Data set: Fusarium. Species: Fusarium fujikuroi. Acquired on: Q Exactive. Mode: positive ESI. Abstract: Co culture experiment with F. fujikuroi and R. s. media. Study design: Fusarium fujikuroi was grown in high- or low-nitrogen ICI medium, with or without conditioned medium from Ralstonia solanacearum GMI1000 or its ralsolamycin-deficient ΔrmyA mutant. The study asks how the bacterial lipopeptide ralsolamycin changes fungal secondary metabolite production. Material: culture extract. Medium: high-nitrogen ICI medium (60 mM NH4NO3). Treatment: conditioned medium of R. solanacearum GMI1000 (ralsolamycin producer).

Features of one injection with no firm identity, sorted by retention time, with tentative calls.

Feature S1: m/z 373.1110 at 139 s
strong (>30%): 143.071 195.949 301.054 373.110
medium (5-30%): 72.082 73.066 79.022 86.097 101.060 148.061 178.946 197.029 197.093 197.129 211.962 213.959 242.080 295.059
Fragments with one fitting formula: 101.060 C5H9O2+, 86.097 C5H12N+. Possible markers: 86.097 (leucine or isoleucine immonium). No confident formula. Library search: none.

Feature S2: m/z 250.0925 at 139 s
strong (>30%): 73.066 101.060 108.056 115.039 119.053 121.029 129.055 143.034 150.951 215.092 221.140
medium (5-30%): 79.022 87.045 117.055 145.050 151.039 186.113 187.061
Fragments with one fitting formula: 129.055 C6H9O3+, 117.055 C5H9O3+, 115.039 C5H7O3+, 108.056 C5H6N3+, 101.060 C5H9O2+, 87.045 C4H7O2+. No confident formula. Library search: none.

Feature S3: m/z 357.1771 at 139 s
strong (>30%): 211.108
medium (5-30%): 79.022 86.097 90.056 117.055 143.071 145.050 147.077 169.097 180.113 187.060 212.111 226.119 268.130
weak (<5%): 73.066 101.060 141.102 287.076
Formula candidates: C15H25N4O6+ (score 0.62, explains 90%). Top candidate: [M+H]+ of C15H24N4O6. If C15H25N4O6+: fragment formulas: 268.130 C12H18N3O4+, 226.119 C10H16N3O3+, 211.108 C10H15N2O3+, 187.060 C8H11O5+, 180.113 C9H14N3O+, 169.097 C8H13N2O2+, 147.077 C5H11N2O3+, 145.050 C6H9O4+, 141.102 C7H13N2O+, 117.055 C5H9O3+, 101.060 C5H9O2+, 90.056 C3H8NO2+, 86.097 C5H12N+, 73.066 C4H9O+. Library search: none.

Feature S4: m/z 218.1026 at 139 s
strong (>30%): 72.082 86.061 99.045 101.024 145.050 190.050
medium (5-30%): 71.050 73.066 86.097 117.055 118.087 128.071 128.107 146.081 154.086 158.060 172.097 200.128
C9H16NO5+; most likely C9H15NO5 as [M+H]+. No structure assigned.
Peak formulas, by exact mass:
  172.097 C8H14NO3+ (CH2O2 lost)
  154.086 C8H12NO2+ (CH2O2 + H2O lost)
  146.081 C6H12NO3+ (C3H4O2 lost)
  145.050 C6H9O4+ (C3H7NO lost)
  128.107 C7H14NO+ (C2H2O4 lost)
  128.071 C6H10NO2+ (C3H6O3 lost)
  118.087 C5H12NO2+ (C4H4O3 lost)
  117.055 C5H9O3+ (C4H7NO2 lost)
  101.024 C4H5O3+ (C5H11NO2 lost)
  99.045 C5H7O2+ (C4H9NO3 lost)
  86.097 C5H12N+ (C4H4O5 lost)
  86.061 C4H8NO+ (C5H8O4 lost)
  73.066 C4H9O+ (C5H7NO4 lost)
  72.082 C4H10N+ (C5H6O5 lost)
  71.050 C4H7O+ (C5H9NO4 lost)

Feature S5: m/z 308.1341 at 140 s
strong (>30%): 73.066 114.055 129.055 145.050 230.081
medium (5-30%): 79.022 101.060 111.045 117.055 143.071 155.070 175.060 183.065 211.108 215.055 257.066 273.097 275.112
Tentative composition C12H22NO8+. A better scan would help confirm this.
Peak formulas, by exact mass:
  273.097 C12H17O7+ (H2O + NH3 lost)
  215.055 C9H11O6+ (C3H11NO2 lost)
  183.065 C9H11O4+ (C3H11NO4 lost)
  175.060 C7H11O5+ (C5H11NO3 lost)
  155.070 C8H11O3+ (C4H11NO5 lost)
  145.050 C6H9O4+ (C6H13NO4 lost)
  129.055 C6H9O3+ (C6H13NO5 lost)
  117.055 C5H9O3+ (C7H13NO5 lost)
  111.045 C6H7O2+ (C6H15NO6 lost)
  101.060 C5H9O2+
  73.066 C4H9O+

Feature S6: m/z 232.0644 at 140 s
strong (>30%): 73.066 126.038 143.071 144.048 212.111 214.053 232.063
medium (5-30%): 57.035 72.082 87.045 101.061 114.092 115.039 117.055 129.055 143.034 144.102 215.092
Fragments with one fitting formula: 144.102 C7H14NO2+, 129.055 C6H9O3+, 117.055 C5H9O3+, 115.039 C5H7O3+, 114.092 C6H12NO+, 101.061 C5H9O2+, 87.045 C4H7O2+. No confident formula. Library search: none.

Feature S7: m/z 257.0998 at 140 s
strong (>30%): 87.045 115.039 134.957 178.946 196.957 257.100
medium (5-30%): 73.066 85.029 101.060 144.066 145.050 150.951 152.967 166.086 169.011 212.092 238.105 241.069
Fragments with one fitting formula: 115.039 C5H7O3+, 101.060 C5H9O2+, 87.045 C4H7O2+, 85.029 C4H5O2+. No confident formula. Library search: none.

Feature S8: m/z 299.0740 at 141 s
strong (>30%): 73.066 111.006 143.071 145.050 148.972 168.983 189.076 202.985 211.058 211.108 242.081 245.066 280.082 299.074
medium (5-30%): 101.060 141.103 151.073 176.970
Fragments with one fitting formula: 101.060 C5H9O2+. No confident formula. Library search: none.

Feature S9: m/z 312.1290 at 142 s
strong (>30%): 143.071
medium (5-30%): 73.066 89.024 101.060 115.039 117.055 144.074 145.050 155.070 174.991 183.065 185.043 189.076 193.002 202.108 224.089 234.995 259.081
Tentative composition C11H22NO9+. Another ion of the same compound would help confirm this.
Peak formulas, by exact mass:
  259.081 C11H15O7+ (2 H2O + NH3 lost)
  202.108 C9H16NO4+ (C2H6O5 lost)
  189.076 C8H13O5+ (C3H9NO4 lost)
  183.065 C9H11O4+ (C2H11NO5 lost)
  155.070 C8H11O3+ (C3H11NO6 lost)
  145.050 C6H9O4+ (C5H13NO5 lost)
  117.055 C5H9O3+ (C6H13NO6 lost)
  115.039 C5H7O3+ (C6H15NO6 lost)
  101.060 C5H9O2+
  89.024 C3H5O3+
  73.066 C4H9O+

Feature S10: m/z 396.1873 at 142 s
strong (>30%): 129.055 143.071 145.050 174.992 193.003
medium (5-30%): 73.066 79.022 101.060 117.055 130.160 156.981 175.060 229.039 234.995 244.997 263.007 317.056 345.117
Fragments with one fitting formula: 130.160 C8H20N+, 129.055 C6H9O3+, 117.055 C5H9O3+, 101.060 C5H9O2+. No confident formula. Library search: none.

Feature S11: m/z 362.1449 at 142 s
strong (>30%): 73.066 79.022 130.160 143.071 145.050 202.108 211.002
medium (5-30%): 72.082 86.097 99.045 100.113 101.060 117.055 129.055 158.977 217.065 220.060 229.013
Formula candidates: C15H24NO9+ (score 0.85, explains 68%). If C15H24NO9+: peaks explained: 202.108 C9H16NO4+, 158.977 CH3O9+, 145.050 C6H9O4+, 130.160 C8H20N+, 129.055 C6H9O3+, 117.055 C5H9O3+, 101.060 C5H9O2+, 100.113 C6H14N+, 99.045 C5H7O2+, 86.097 C5H12N+, 73.066 C4H9O+, 72.082 C4H10N+. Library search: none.

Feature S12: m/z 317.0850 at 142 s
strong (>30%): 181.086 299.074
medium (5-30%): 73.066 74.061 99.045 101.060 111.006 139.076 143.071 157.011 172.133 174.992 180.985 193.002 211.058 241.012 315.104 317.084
Fragments with one fitting formula: 101.060 C5H9O2+, 99.045 C5H7O2+. No confident formula. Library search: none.

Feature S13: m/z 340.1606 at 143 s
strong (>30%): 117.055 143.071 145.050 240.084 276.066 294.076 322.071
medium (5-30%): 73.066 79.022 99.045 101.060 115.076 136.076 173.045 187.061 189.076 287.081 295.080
Tentative composition C13H26NO9+. Another ion of the same compound would help confirm this.
Peak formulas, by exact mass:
  189.076 C8H13O5+ (C5H13NO4 lost)
  187.061 C8H11O5+ (C5H15NO4 lost)
  173.045 C7H9O5+ (C6H17NO4 lost)
  145.050 C6H9O4+ (C7H17NO5 lost)
  136.076 C8H10NO+
  117.055 C5H9O3+
  115.076 C6H11O2+
  101.060 C5H9O2+
  99.045 C5H7O2+
  73.066 C4H9O+

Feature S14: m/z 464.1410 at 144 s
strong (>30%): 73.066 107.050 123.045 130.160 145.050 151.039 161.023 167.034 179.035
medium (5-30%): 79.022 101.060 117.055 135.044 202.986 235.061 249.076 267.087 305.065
Fragments with one fitting formula: 130.160 C8H20N+, 123.045 C7H7O2+, 117.055 C5H9O3+, 107.050 C7H7O+, 101.060 C5H9O2+. Formula candidates: C18H26NO13+ (score 0.41, explains 88%); C19H30NO8S2+ (score 0.10, explains 91%). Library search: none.

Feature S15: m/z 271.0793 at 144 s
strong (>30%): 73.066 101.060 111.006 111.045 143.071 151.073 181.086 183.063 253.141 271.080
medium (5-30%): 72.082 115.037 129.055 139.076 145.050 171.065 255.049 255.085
Fragments with one fitting formula: 129.055 C6H9O3+, 111.045 C6H7O2+, 101.060 C5H9O2+. No confident formula. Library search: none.
